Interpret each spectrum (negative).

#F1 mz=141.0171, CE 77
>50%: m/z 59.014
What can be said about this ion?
Tentative composition C4H6NaO4-. This ion alone may not settle the call. RT = 296 s

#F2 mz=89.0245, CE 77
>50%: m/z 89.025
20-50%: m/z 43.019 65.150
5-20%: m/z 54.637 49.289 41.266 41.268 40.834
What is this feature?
Ion formula C3H5O3-; adduct and structure open. This scan alone may not settle the call. RT = 292 s

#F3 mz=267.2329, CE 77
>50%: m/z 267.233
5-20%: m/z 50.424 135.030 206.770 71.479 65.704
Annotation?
Tentative composition C17H31O2-. This scan alone may not settle the call. RT = 296 s

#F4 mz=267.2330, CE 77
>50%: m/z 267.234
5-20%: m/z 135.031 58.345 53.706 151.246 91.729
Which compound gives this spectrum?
Ion formula C17H31O2-; adduct and structure open. This scan alone may not settle the call. RT = 292 s

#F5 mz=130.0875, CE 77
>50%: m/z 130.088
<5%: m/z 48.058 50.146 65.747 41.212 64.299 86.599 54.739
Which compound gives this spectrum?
Ion formula C6H12NO2-; adduct and structure open. This scan alone may not settle the call. RT = 294 s

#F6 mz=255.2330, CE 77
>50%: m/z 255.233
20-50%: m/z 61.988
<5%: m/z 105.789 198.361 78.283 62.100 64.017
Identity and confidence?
Ion formula C16H31O2-; adduct and structure open. This scan alone may not settle the call. RT = 295 s

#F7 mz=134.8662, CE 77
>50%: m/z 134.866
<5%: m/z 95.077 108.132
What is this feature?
Likely inorganic or metal-containing ion. This scan alone may not settle the call. RT = 293 s

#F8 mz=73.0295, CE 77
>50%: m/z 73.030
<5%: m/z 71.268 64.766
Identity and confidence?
Tentative composition C3H5O2-. This scan alone may not settle the call. RT = 294 s

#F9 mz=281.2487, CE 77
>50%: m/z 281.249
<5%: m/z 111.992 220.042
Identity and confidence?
Tentative composition C18H33O2-. This scan alone may not settle the call. RT = 297 s

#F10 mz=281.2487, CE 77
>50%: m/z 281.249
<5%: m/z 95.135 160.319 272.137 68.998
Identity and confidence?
Ion formula C18H33O2-; adduct and structure open. This scan alone may not settle the call. RT = 293 s

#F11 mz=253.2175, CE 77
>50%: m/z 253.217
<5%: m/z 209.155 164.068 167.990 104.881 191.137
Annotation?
C16H29O2-; most likely C16H30O2 as [M-H]-. No structure assigned. RT = 293 s

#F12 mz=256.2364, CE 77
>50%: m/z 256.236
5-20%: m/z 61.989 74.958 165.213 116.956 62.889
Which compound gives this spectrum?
Tentative composition C16H31O2-. The selected precursor is its M+1 isotope peak. RT = 293 s

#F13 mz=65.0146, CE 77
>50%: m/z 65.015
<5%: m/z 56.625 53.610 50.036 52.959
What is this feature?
Ion formula C3HN2-; adduct and structure open. This ion alone may not settle the call. RT = 294 s

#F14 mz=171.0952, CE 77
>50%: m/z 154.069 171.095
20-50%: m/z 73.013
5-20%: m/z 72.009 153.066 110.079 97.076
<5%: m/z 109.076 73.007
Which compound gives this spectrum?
Neutral losses: NH3 to 154.069. RT = 295 s

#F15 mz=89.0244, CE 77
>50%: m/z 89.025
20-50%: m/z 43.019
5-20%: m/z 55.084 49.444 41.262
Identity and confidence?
Ion formula C3H5O3-; adduct and structure open. This scan alone may not settle the call. RT = 296 s

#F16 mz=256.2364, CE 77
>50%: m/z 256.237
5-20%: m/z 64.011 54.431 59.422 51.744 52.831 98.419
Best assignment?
Tentative composition C16H31O2-. The selected precursor is its M+1 isotope peak. RT = 297 s

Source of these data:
Mass spectrometer: Thermo Orbitrap Exploris 240
This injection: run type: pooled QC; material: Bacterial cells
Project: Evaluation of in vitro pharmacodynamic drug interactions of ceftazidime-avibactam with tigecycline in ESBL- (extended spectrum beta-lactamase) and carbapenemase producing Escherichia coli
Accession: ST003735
